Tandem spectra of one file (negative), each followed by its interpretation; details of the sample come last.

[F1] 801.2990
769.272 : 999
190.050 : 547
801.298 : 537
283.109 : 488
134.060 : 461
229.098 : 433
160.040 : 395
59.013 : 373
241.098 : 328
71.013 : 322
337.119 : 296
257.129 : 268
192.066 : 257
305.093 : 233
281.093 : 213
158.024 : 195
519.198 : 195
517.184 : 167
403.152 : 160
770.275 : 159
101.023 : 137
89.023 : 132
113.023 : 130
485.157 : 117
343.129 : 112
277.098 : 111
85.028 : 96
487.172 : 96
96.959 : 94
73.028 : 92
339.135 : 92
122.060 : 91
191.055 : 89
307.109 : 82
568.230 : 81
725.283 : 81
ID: Ion C41H45N4O13-, likely [M-H]- of C41H46N4O13; structure open. CE 27.5.
Assigned peaks: 113.023 = C3H3N3O2-•; 134.060 = C6H6N4-•; 160.040 = C7H4N4O-•; 190.050 = C10H8NO3-; 229.098 = C13H13N2O2-; 241.098 = C14H13N2O2-; 257.129 = C15H17N2O2-; 277.098 = C17H13N2O2-; 281.093 = C16H13N2O3-; 283.109 = C16H15N2O3-; 305.093 = C18H13N2O3-; 307.109 = C18H15N2O3-; 337.119 = C19H17N2O4-; 339.135 = C19H19N2O4-; 343.129 = C18H19N2O5-; 403.152 = C20H23N2O7-; 485.157 = C24H25N2O9-; 487.172 = C24H27N2O9-; 517.184 = C25H29N2O10-; 519.198 = C25H31N2O10-; 568.230 = C29H34N3O9-; 725.283 = C39H41N4O10- loss of C2H4O3; 769.272 = C40H41N4O12- loss of CH4O; 801.298 = C41H45N4O13- (precursor)

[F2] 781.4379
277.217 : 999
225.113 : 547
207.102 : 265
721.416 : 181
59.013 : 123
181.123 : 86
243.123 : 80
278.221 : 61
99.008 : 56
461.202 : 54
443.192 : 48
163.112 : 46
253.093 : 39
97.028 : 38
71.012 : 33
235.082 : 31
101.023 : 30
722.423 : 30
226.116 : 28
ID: Tentative composition C41H65O14-. CE 27.5.
Assigned peaks: 163.112 = C11H15O-; 181.123 = C11H17O2-; 207.102 = C12H15O3-; 225.113 = C12H17O4-; 243.123 = C12H19O5-; 277.217 = C18H29O2-; 443.192 = C21H31O10-; 461.202 = C21H33O11-; 721.416 = C39H61O12- loss of C2H4O2

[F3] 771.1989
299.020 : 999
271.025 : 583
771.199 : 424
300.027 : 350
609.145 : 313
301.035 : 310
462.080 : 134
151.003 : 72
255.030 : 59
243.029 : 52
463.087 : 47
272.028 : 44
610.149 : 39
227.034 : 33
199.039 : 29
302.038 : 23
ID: [M-H]- of C33H40O21; a weak lead is Quercetin 3-galactoside-7-neohesperidoside, CC1OC(OC2C(Oc3cc(O)c4c(=O)c(OC5OC(CO)C(O)C(O)C5O)c(-c5ccc(O)c(O)c5)oc4c3)OC(CO)C(O)C2O)C(O)C(O)C1O or something close to it. Class: Flavonoids. CE 27.5.
Chance of each structure for C33H40O21 [M-H]-: CC1OC(Oc2c(-c3ccc(O)c(O)c3)oc3cc(OC4OC(CO)C(O)C(O)C4O)cc(O)c3c2=O)C(OC2OC(CO)C(O)C(O)C2O)C(O)C1O 0.20; CC1OC(OC2C(Oc3c(-c4ccc(O)c(O)c4)oc4cc(OC5OC(CO)C(O)C(O)C5O)cc(O)c4c3=O)OC(CO)C(O)C2O)C(O)C(O)C1O 0.15; Quercetin 3-galactoside-7-neohesperidoside, CC1OC(OC2C(Oc3cc(O)c4c(=O)c(OC5OC(CO)C(O)C(O)C5O)c(-c5ccc(O)c(O)c5)oc4c3)OC(CO)C(O)C2O)C(O)C(O)C1O 0.13; quercetin 3-rutinoside-7-galactoside, CC1OC(OCC2OC(Oc3c(-c4ccc(O)c(O)c4)oc4cc(OC5OC(CO)C(O)C(O)C5O)cc(O)c4c3=O)C(O)C(O)C2O)C(O)C(O)C1O 0.12; none of these 0.40
Assigned peaks: 243.029 = C13H7O5-; 301.035 = C15H9O7-; 462.080 = C21H18O12-•; 609.145 = C27H29O16-; 771.199 = C33H39O21- (precursor)

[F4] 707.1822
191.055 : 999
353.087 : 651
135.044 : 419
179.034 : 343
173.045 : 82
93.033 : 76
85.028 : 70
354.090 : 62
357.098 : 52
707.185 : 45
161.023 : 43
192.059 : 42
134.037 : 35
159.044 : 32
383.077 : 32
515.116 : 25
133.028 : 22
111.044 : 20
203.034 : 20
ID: Tentative composition C32H35O18-. This spectrum alone may not be enough to confirm it. CE 27.5.

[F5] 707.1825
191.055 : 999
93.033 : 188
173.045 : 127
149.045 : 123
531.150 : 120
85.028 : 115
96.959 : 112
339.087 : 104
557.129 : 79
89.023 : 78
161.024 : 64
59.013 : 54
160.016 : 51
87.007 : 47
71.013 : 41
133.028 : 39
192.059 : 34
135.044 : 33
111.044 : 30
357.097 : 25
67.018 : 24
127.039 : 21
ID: Ion C32H35O18-, likely [M-H]- of C32H36O18; structure open. CE 27.5.

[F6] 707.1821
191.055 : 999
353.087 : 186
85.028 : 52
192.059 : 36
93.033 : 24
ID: Tentative composition C32H35O18-. This spectrum alone may not be enough to confirm it. CE 27.5.
Chance of each structure for C16H18O9 [2M-H]-: Chlorogenic Acid, O=C(C=Cc1ccc(O)c(O)c1)OC1CC(O)(C(=O)O)CC(O)C1O 0.30; Cryptochlorogenic acid, O=C(C=Cc1ccc(O)c(O)c1)OC1C(O)CC(O)(C(=O)O)CC1O 0.03; 1-Caffeoylquinic acid, O=C(C=Cc1ccc(O)c(O)c1)OC1(C(=O)O)CC(O)C(O)C(O)C1 0.03; none of these 0.64
Assigned peaks: 191.055 = C7H11O6-; 353.087 = C16H17O9-

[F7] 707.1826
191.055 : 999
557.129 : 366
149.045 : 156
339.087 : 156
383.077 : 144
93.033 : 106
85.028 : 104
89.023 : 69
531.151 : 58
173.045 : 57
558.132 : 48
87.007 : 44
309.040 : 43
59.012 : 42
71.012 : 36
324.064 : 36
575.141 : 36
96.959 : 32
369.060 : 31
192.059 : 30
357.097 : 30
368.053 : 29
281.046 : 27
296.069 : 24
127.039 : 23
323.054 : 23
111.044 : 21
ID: Tentative composition C32H35O18-. This spectrum alone may not be enough to confirm it. CE 27.5.

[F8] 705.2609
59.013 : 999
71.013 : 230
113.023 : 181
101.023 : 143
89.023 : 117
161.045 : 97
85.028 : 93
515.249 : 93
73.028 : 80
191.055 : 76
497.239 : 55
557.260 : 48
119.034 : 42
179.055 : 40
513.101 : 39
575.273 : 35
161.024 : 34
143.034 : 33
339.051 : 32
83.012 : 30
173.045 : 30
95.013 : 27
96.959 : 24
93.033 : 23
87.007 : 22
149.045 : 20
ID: Formula: undetermined. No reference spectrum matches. CE 27.5.

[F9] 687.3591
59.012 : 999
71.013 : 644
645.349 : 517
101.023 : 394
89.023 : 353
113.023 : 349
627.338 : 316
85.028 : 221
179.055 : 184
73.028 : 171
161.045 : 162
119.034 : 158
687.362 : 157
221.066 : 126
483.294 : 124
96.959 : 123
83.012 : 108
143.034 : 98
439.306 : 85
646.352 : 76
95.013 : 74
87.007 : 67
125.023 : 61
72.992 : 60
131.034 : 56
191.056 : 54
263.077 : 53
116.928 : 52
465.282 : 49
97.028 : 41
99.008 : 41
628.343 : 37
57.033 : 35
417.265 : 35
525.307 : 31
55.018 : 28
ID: Losses from the precursor: C2H2O to 645.349, C2H4O2 to 627.338. Formula: undetermined. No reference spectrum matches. CE 27.5.

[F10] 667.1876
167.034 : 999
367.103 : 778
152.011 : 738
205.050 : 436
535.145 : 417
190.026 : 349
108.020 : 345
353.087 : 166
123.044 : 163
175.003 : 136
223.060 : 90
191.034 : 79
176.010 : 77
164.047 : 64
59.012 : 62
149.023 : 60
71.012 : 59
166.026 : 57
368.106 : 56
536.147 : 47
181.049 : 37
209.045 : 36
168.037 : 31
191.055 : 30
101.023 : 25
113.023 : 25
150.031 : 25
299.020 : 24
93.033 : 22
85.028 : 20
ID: Ion C30H35O17-, likely [M-H]- of C30H36O17; structure open. CE 27.5.

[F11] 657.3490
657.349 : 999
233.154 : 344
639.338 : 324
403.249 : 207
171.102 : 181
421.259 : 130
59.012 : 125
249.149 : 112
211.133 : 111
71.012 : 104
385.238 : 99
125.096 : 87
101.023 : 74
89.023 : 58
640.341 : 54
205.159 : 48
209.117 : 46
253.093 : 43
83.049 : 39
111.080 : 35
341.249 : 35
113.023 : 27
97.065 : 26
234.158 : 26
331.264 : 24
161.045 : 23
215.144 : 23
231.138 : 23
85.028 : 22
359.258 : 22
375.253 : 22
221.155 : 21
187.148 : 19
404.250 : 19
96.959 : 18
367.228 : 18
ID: Ion C33H53O13-, likely [M-H]- of C33H54O13; structure open. CE 27.5.
Assigned peaks: 211.133 = C12H19O3-; 215.144 = C15H19O-; 221.155 = C14H21O2-; 233.154 = C15H21O2-; 249.149 = C15H21O3-; 253.093 = C9H17O8-; 331.264 = C22H35O2-; 341.249 = C23H33O2-; 375.253 = C23H35O4-; 385.238 = C24H33O4-; 403.249 = C24H35O5-; 421.259 = C24H37O6-; 639.338 = C33H51O12- loss of H2O; 657.349 = C33H53O13- (precursor)

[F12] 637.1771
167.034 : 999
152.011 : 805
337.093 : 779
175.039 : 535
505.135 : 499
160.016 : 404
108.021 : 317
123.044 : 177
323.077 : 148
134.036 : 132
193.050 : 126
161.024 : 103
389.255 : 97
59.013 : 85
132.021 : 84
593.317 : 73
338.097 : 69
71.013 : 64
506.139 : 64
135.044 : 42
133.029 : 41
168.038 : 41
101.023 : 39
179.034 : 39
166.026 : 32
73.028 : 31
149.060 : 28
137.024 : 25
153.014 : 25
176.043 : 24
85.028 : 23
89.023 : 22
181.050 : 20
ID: Ion C29H33O16-, likely [M-H]- of C29H34O16; structure open. CE 27.5.

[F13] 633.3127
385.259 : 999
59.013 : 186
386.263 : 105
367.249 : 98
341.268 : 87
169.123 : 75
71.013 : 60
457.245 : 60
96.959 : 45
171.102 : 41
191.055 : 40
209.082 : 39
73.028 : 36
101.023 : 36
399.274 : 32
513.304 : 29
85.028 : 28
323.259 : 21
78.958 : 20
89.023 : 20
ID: Tentative composition C30H49O14-. CE 27.5.
Assigned peaks: 191.055 = C7H11O6-; 367.249 = C21H35O5-; 385.259 = C21H37O6-; 457.245 = C23H37O9-

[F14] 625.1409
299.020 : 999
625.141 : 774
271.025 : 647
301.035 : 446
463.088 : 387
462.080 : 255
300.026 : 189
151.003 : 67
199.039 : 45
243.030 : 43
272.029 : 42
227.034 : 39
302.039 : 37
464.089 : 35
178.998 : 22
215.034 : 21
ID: [M-H]- of C27H30O17; a weak lead is q-Gal-glu, O=c1c(OC2OC(CO)C(O)C(O)C2O)c(-c2ccc(O)c(O)c2)oc2cc(OC3OC(CO)C(O)C(O)C3O)cc(O)c12 or something close to it. CE 27.5.
Chance of each structure for C27H30O17 [M-H]-: q-Gal-glu, O=c1c(OC2OC(CO)C(O)C(O)C2O)c(-c2ccc(O)c(O)c2)oc2cc(OC3OC(CO)C(O)C(O)C3O)cc(O)c12 0.65; COC1OC(Oc2cc(O)c3c(=O)c(OC4OC(CO)C(O)C(O)C4O)c(-c4ccc(O)c(O)c4)oc3c2)C(O)C(O)C1O 0.04; none of these 0.31
Assigned peaks: 199.039 = C12H7O3-; 243.030 = C13H7O5-; 301.035 = C15H9O7-; 462.080 = C21H18O12-•; 463.088 = C21H19O12-; 625.141 = C27H29O17- (precursor)

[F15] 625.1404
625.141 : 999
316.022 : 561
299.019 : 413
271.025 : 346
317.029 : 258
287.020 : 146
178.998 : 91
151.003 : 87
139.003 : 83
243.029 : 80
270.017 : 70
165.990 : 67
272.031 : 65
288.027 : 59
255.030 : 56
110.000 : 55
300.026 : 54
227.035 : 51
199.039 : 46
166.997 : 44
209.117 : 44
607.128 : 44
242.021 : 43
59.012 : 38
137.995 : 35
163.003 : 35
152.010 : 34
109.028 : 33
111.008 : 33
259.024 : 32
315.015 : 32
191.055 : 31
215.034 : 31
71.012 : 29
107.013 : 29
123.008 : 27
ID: [M-H]- of C27H30O17; probably myricetin-3-rutinoside, CC1OC(OCC2OC(Oc3c(-c4cc(O)c(O)c(O)c4)oc4cc(O)cc(O)c4c3=O)C(O)C(O)C2O)C(O)C(O)C1O or a near isomer. Class: Flavonoids. CE 27.5.
Assigned peaks: 199.039 = C12H7O3-; 215.034 = C12H7O4-; 227.035 = C13H7O4-; 259.024 = C13H7O6-; 288.027 = C14H8O7-•; 316.022 = C15H8O8-•; 625.141 = C27H29O17- (precursor)

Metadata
Species named by the depositors: Hemerocallis fulva
Mass spectrometer: Q Exactive
Dataset: Reference metabolome of Hemerocallis fulva, several tissues, redundant spectra removed
